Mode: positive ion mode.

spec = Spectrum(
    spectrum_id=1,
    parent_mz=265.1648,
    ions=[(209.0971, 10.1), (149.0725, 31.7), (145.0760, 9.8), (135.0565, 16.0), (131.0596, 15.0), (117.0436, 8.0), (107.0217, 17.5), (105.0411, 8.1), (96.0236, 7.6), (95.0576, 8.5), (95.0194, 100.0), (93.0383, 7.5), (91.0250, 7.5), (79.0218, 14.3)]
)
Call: By mass alone: 145.0760 C9H9N2+, 131.0596 C8H7N2+. No confident formula. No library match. Eluted at 5.2 min.

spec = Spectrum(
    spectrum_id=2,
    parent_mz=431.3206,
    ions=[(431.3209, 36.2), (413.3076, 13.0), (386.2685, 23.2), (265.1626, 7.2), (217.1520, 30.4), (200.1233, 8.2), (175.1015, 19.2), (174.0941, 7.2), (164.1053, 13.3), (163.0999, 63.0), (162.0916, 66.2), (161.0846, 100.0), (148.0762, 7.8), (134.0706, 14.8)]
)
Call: Neutral losses: H2O to 413.3076. By mass alone: 134.0706 C7H8N3+. No confident formula. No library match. Eluted at 3.9 min.

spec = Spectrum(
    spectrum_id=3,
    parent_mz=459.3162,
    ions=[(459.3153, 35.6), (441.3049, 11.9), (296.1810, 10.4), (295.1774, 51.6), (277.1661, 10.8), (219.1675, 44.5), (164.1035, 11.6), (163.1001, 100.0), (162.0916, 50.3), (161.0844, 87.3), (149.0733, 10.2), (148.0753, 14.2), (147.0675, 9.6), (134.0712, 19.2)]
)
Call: Neutral losses: H2O to 441.3049. By mass alone: 134.0712 C7H8N3+. No confident formula. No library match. Eluted at 3.8 min.

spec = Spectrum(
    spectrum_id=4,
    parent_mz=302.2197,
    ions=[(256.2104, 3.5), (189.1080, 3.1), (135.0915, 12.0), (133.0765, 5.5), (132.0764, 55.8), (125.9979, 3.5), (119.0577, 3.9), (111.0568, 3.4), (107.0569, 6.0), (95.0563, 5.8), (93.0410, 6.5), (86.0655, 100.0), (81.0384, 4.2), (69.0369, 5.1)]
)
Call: By mass alone: 135.0915 C8H11N2+. No confident formula. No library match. Eluted at 3.8 min.

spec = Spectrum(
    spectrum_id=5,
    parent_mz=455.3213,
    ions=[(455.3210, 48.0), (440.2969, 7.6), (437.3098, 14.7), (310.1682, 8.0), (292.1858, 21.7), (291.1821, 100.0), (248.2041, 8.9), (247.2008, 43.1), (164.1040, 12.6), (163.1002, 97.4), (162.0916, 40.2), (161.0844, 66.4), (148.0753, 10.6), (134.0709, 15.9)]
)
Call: Neutral losses: H2O to 437.3098. By mass alone: 134.0709 C7H8N3+. No confident formula. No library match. Eluted at 4.2 min.

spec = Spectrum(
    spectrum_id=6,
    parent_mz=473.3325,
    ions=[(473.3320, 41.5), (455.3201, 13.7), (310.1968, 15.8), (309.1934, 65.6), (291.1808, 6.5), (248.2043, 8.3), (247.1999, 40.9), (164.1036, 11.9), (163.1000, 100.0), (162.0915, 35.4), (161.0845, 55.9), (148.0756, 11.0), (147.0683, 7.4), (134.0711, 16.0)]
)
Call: Neutral losses: H2O to 455.3201. By mass alone: 134.0711 C7H8N3+. No confident formula. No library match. Eluted at 3.8 min.

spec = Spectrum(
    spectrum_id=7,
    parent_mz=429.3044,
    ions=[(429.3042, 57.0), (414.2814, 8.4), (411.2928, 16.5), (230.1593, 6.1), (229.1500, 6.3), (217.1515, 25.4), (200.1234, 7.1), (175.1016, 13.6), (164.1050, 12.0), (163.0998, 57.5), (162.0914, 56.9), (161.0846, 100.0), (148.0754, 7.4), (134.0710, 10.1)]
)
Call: Neutral losses: H2O to 411.2928. By mass alone: 134.0710 C7H8N3+. No confident formula. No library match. Eluted at 3.7 min.

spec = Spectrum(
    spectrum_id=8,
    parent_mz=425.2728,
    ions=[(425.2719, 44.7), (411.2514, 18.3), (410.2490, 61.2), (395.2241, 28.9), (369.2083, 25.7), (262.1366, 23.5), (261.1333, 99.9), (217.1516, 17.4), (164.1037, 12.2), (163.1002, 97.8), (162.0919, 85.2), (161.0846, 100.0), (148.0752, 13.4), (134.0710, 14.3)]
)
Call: Neutral losses: C4H8 to 369.2083. By mass alone: 134.0710 C7H8N3+. No confident formula. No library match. Eluted at 3.7 min.

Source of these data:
Species: Lepiota clypeolaria
MS platform: impact HD
Sample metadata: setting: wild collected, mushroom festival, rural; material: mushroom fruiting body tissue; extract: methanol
Title: Mount Pisgah Mushrooms 2019 Samples
MassIVE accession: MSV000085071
